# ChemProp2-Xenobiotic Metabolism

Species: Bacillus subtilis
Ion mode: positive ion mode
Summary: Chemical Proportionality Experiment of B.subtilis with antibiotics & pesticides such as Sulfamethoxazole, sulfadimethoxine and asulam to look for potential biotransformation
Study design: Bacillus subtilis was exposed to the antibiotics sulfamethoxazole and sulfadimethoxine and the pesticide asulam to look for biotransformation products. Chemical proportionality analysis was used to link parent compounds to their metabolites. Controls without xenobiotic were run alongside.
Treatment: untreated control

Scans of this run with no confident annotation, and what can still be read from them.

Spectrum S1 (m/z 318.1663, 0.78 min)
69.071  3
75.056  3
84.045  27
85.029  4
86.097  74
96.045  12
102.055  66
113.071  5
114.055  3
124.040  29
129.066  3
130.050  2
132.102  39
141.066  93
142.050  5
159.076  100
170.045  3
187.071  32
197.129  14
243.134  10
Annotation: Tentatively Gly-Glu-Leu, CC(C)CC(NC(=O)C(CCC(=O)O)NC(=O)CN)C(=O)O or a related isomer (C13H23N3O6, [M+H]+). Likely class: Carboxylic acids and derivatives.
Ranked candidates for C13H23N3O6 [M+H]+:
- 0.33 Gly-Glu-Leu, CC(C)CC(NC(=O)C(CCC(=O)O)NC(=O)CN)C(=O)O
- 0.09 Gly-Glu-Ile, CCC(C)C(NC(=O)C(CCC(=O)O)NC(=O)CN)C(=O)O
- 0.58 not listed
Peak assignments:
- 84.045 C4H6NO+
- 86.097 C5H12N+
- 96.045 C5H6NO+
- 102.055 C4H8NO2+
- 113.071 C5H9N2O+
- 124.040 C6H6NO2+
- 132.102 C6H14NO2+
- 141.066 C6H9N2O2+
- 142.050 C6H8NO3+
- 159.076 C6H11N2O3+
- 187.071 C7H11N2O4+
- 197.129 C10H17N2O2+
- 243.134 C11H19N2O4+ (loss of C2H5NO2)

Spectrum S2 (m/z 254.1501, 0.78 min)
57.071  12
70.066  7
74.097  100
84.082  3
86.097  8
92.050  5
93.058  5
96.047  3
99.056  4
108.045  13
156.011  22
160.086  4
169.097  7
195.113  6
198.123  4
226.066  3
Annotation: Ion formula probably C12H20N3O3+. Another ion of the same compound would help confirm this.
Peak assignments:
- 57.071 C4H9+
- 70.066 C4H8N+
- 74.097 C4H12N+
- 86.097 C5H12N+
- 92.050 C6H6N+
- 99.056 C4H7N2O+
- 108.045 C6H6NO+
- 169.097 C8H13N2O2+ (loss of C4H7NO)
- 195.113 C10H15N2O2+ (loss of C2H5NO)

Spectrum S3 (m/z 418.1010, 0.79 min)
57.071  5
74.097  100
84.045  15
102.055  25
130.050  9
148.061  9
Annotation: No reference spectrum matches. No formula scored well. Small ions: 148.061 C5H10NO4+, 130.050 C5H8NO3+, 102.055 C4H8NO2+, 84.045 C4H6NO+.
